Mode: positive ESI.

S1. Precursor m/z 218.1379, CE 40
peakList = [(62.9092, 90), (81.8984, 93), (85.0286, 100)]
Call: Best ion formula, uncertain: C10H20NO4+. Some main peaks are unassigned, so the spectrum may be mixed. RT = 528 s

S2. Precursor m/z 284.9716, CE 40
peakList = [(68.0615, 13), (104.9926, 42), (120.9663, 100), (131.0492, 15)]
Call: Likely salt cluster ion: C4H9O8PNa3+. This scan alone may not settle the call. Confidence 0.94. RT = 592 s

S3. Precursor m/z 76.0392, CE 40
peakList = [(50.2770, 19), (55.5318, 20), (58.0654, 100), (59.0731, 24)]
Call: Composition C2H6NO2+; not identified further. Some main peaks are unassigned, so the spectrum may be mixed. RT = 600 s

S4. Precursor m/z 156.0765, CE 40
peakList = [(58.0653, 6, "C3H8N+"), (60.0568, 11), (63.0174, 3), (83.0604, 5, "C4H7N2+ (*Cc1c[nH]cn1)"), (87.0919, 2), (95.0604, 6, "C5H7N2+"), (97.0759, 3), (109.0634, 8), (110.0713, 100, "C5H8N3+ histidine immonium"), (114.0663, 5, "C4H8N3O+"), (138.0486, 3), (156.0766, 11, "C6H10N3O2+ (precursor)")]
Call: Likely histidine, NC(Cc1c[nH]cn1)C(=O)O (C6H9N3O2, [M+H]+). Confidence 0.87. RT = 616 s.
Candidates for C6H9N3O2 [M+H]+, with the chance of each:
  87% histidine, NC(Cc1c[nH]cn1)C(=O)O
  13% none of these

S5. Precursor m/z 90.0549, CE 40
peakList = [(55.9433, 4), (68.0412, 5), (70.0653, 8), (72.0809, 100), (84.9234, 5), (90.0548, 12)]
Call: Best ion formula, uncertain: C3H8NO2+. Some main peaks are unassigned, so the spectrum may be mixed. RT = 619 s

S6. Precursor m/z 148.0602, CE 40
peakList = [(62.9818, 33), (73.0843, 10), (74.0873, 8), (79.0662, 8), (84.0443, 100, "C4H6NO+"), (102.0549, 29, "C4H8NO2+"), (106.0021, 8), (106.0862, 13), (130.0496, 13, "C5H8NO3+"), (130.0864, 18), (131.1459, 8), (148.0614, 9, "C5H10NO4+ (precursor)")]
Call: Likely glutamic acid, NC(CCC(=O)O)C(=O)O (C5H9NO4, [M+H]+). Confidence 0.83. The spectrum may be mixed. RT = 621 s.
Candidates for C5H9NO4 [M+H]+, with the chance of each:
  83% glutamic acid, NC(CCC(=O)O)C(=O)O
  17% none of these

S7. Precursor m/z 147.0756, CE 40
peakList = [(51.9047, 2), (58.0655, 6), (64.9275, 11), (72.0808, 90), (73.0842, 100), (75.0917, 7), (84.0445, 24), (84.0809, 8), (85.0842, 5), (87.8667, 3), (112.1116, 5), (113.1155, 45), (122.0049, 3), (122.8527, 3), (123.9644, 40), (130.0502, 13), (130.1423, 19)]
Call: Composition C5H11N2O3+; not identified further. Some main peaks are unassigned, so the spectrum may be mixed. The spectrum may be mixed. RT = 627 s

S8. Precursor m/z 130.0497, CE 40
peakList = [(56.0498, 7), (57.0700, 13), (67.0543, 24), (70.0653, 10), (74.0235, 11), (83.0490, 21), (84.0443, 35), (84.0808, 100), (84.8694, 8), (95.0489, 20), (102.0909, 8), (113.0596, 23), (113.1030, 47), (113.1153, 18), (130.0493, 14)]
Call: Best ion formula, uncertain: C5H8NO3+. This scan alone may not settle the call. The spectrum may be mixed. RT = 639 s

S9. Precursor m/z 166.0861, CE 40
peakList = [(77.0114, 3), (103.0538, 4), (119.0185, 4), (120.0196, 6), (120.0807, 100, "C8H10N+"), (124.0867, 8), (124.9998, 3), (143.0365, 6), (146.8548, 3), (166.0853, 4, "C9H12NO2+ (precursor)")]
Call: Likely formula C9H11NO2 ([M+H]+, ion C9H12NO2+). This scan alone may not settle the call. Confidence 0.80. RT = 650 s.
Candidates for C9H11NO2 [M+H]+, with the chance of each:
  31% Phenylalanine, NC(Cc1ccccc1)C(=O)O
  69% none of these

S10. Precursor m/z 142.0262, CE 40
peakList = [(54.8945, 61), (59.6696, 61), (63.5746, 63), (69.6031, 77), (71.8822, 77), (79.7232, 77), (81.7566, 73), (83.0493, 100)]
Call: Best ion formula, uncertain: C2H9NO4P+. Some main peaks are unassigned, so the spectrum may be mixed. RT = 653 s

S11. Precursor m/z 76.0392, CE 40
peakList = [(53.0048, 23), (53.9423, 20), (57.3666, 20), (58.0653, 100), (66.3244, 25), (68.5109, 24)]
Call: Best ion formula, uncertain: C2H6NO2+. Some main peaks are unassigned, so the spectrum may be mixed. RT = 734 s

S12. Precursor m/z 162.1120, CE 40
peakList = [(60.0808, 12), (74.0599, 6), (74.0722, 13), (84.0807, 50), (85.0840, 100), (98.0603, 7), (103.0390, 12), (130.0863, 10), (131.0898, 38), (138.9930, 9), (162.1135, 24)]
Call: Best ion formula, uncertain: C7H16NO3+. Some main peaks are unassigned, so the spectrum may be mixed. The spectrum may be mixed. RT = 744 s

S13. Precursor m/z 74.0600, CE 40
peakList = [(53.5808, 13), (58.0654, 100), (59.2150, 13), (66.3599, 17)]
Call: Composition C3H8NO+; not identified further. This scan alone may not settle the call. RT = 770 s

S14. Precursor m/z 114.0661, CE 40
peakList = [(70.9033, 1), (72.0446, 2, "C3H6NO+"), (86.0712, 15, "C3H8N3+"), (114.0662, 100, "C4H8N3O+ (precursor)")]
Call: Likely formula C4H7N3O ([M+H]+, ion C4H8N3O+). Confidence 0.84. RT = 796 s.
Candidates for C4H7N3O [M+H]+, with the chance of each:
  27% Creatinine, CN1CC(=O)NC1=N
  73% none of these

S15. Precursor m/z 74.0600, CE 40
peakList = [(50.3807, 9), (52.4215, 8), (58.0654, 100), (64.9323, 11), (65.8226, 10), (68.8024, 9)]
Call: Composition C3H8NO+; not identified further. This scan alone may not settle the call. RT = 819 s

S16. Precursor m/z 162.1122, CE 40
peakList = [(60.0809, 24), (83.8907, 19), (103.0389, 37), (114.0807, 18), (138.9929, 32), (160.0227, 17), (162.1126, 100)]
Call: Composition C7H16NO3+; not identified further. RT = 854 s

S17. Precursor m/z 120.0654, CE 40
peakList = [(56.0498, 39, "C3H6N+"), (58.0653, 11, "C3H8N+"), (63.9455, 9), (73.0601, 14), (74.0601, 57, "C3H8NO+"), (74.0784, 100), (102.0549, 26, "C4H8NO2+"), (103.9741, 10), (120.0633, 12)]
Call: Composition C4H10NO3+; not identified further. Confidence 0.99. The spectrum may be mixed. RT = 863 s

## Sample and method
Species: Mus musculus
Acquired on: Thermo Q Exactive Orbitrap
Study design: Tests whether myeloid arginase-1 activity drives arginine depletion in the pancreatic tumor microenvironment. Orthotopic pancreatic tumors were grown in myeloid Arg1 knockout mice versus floxed controls, or in mice given the arginase inhibitor CB-1158 versus vehicle. Amino acids in tumor interstitial fluid were measured.
Treatment: vehicle (saline, oral gavage)
Material: tumor interstitial fluid (pancreatic ductal adenocarcinoma)
Time: 2 hours after treatment
Sample: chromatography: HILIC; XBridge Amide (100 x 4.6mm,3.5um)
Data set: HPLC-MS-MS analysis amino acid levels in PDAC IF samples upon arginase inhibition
